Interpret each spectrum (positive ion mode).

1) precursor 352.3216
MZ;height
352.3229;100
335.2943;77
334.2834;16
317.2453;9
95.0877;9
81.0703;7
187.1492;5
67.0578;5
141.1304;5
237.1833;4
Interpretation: Best ion formula, uncertain: C22H42NO2+. (p = 0.84). Eluted at 2.0 min.
Peak formulas, by exact mass: 352.3229: C22H42NO2+ precursor; 335.2943: C22H39O2+ (loss of NH3); 187.1492: C14H19+ (loss of C8H23NO2); 81.0703: C6H9+

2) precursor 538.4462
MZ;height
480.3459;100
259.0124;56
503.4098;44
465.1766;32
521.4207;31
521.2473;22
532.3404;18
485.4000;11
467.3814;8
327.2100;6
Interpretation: Best ion formula, uncertain: C32H60NO5+. A better scan would help confirm this. Much of the strong signal is not assigned to this ion. Eluted at 1.9 min.

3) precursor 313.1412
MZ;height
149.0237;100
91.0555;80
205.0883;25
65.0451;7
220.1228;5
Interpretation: Likely Benzyl butyl phthalate, CCCCOC(=O)c1ccccc1C(=O)OCc1ccccc1 or a close isomer (C19H20O4, [M+H]+). Likely class: Benzene and substituted derivatives. (p = 0.81). Eluted at 1.9 min.
Ranked candidates for C19H20O4 [M+H]+: 45% Benzyl butyl phthalate, CCCCOC(=O)c1ccccc1C(=O)OCc1ccccc1; 55% something else
Peak formulas, by exact mass: 149.0237: C8H5O3+ (loss of C11H16O); 91.0555: C7H7+

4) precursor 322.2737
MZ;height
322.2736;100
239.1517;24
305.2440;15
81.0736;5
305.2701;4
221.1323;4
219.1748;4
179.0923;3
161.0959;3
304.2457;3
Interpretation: Best ion formula, uncertain: C20H36NO2+. Eluted at 1.8 min.

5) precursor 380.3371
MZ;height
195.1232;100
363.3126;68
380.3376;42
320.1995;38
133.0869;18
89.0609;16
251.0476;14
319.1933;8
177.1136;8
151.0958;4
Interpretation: Likely 3,6,9,12-Tetraoxatetracosan-1-ol, CCCCCCCCCCCCOCCOCCOCCOCCO or a close isomer (C20H42O5, [M+NH4]+). Likely class: Organooxygen compounds. (p = 0.76). Eluted at 1.8 min.
Ranked candidates for C20H42O5 [M+NH4]+: 76% 3,6,9,12-Tetraoxatetracosan-1-ol, CCCCCCCCCCCCOCCOCCOCCOCCO; 4% 2-[2-[2-[2-(3-methylundecoxy)ethoxy]ethoxy]ethoxy]ethanol, CCCCCCCCC(C)CCOCCOCCOCCOCCO; 20% something else
Peak formulas, by exact mass: 380.3376: C20H46NO5+ precursor; 363.3126: C20H43O5+ (loss of NH3); 195.1232: C8H19O5+ (loss of C12H27N); 151.0958: C6H15O4+

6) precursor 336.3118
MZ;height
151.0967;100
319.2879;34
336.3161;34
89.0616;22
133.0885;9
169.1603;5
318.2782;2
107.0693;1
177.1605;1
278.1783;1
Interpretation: Likely Triethylene Glycol Monododecyl Ether, CCCCCCCCCCCCOCCOCCOCCO or a close isomer (C18H38O4, [M+NH4]+). Likely class: Organooxygen compounds. (p = 0.80). Eluted at 1.8 min.
Ranked candidates for C18H38O4 [M+NH4]+: 80% Triethylene Glycol Monododecyl Ether, CCCCCCCCCCCCOCCOCCOCCO; 3% 2-[2-[2-(10-methylundecoxy)ethoxy]ethoxy]ethanol, CC(C)CCCCCCCCCOCCOCCOCCO; 17% something else
Peak formulas, by exact mass: 169.1603: C11H21O+ (loss of C7H21NO3); 151.0967: C6H15O4+ (loss of C12H27N)

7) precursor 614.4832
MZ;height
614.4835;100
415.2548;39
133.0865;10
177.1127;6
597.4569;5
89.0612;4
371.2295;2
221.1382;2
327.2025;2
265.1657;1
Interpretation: Likely formula C31H64O10 ([M+NH4]+, ion C31H68NO10+). (p = 0.85). Eluted at 1.8 min.
Ranked candidates for C31H64O10 [M+NH4]+: 5% CCCCCCCCCCCCCOCCOCCOCCOCCOCCOCCOCCOCCOCCO; 5% CCCCCCCC(CCCCC)OCCOCCOCCOCCOCCOCCOCCOCCOCCO; 3% CCCCCCCCCCCC(C)OCCOCCOCCOCCOCCOCCOCCOCCOCCO (in silico); 87% something else
Peak formulas, by exact mass: 614.4835: C31H68NO10+ precursor; 597.4569: C31H65O10+ (loss of NH3); 415.2548: C18H39O10+ (loss of C13H29N); 371.2295: C16H35O9+; 221.1382: C10H21O5+; 177.1127: C8H17O4+; 133.0865: C6H13O3+

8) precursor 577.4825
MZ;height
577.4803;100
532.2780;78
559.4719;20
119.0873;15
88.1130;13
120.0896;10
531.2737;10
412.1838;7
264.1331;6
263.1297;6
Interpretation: Best ion formula, uncertain: C36H65O5+. A better scan would help confirm this. Eluted at 1.9 min.

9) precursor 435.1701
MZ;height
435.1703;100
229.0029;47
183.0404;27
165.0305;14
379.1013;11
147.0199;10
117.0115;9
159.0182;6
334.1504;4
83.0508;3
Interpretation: Likely formula C19H32O7P2 ([M+H]+, ion C19H33O7P2+). A better scan would help confirm this. (p = 0.76). Eluted at 1.9 min.
Ranked candidates for C19H32O7P2 [M+H]+: 13% CC(C)(C)c1ccc(OP2OCC(CO)(COP(O)O)CO2)c(C(C)(C)C)c1 (in silico); 87% something else
Peak formulas, by exact mass: 435.1703: C19H33O7P2+ precursor; 229.0029: C5H11O6P2+; 165.0305: C5H10O4P+; 147.0199: C5H8O3P+

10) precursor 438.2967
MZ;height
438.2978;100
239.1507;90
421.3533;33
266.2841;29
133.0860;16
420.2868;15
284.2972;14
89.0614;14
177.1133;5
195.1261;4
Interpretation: Best ion formula, uncertain: C21H45NO6P+. Eluted at 2.0 min.

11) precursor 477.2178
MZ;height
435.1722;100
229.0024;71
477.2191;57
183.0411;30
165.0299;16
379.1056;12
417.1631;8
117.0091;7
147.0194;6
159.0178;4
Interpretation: Best ion formula, uncertain: C22H39O7P2+. Likely class: Benzene and substituted derivatives. (p = 0.74). Eluted at 1.7 min.
Peak formulas, by exact mass: 477.2191: C22H39O7P2+ precursor; 435.1722: C19H33O7P2+ (loss of C3H6); 417.1631: C19H31O6P2+ (loss of C3H8O); 379.1056: C15H25O7P2+ (loss of C7H14); 229.0024: C5H11O6P2+

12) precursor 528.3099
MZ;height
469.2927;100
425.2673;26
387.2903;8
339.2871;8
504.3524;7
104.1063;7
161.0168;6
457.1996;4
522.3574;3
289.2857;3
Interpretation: A weak lead: LPE 22:5, C27H46NO7P, [M+H]+. A better scan would help confirm this. (p = 0.60). Eluted at 1.7 min.
Peak formulas, by exact mass: 469.2927: C25H44NO5P+•; 387.2903: C25H39O3+ (loss of C2H8NO4P); 104.1063: C5H14NO+

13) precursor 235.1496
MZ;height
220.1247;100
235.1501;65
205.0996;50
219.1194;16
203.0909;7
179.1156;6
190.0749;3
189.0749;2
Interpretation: Best ion formula, uncertain: C18H19+. A better scan would help confirm this. (p = 0.53). Eluted at 1.8 min.
Peak formulas, by exact mass: 235.1501: C18H19+ precursor; 220.1247: C17H16+•

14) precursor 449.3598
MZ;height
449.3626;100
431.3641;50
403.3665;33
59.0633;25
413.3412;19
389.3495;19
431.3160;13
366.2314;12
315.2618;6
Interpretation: Best ion formula, uncertain: C28H49O4+. Another ion of the same compound would help confirm this. Eluted at 1.9 min.

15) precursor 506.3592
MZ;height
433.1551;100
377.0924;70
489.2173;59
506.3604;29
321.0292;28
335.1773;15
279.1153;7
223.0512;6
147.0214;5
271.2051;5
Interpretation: Best ion formula, uncertain: C26H53NO6P+. Much of the strong signal is not assigned to this ion. Eluted at 2.0 min.

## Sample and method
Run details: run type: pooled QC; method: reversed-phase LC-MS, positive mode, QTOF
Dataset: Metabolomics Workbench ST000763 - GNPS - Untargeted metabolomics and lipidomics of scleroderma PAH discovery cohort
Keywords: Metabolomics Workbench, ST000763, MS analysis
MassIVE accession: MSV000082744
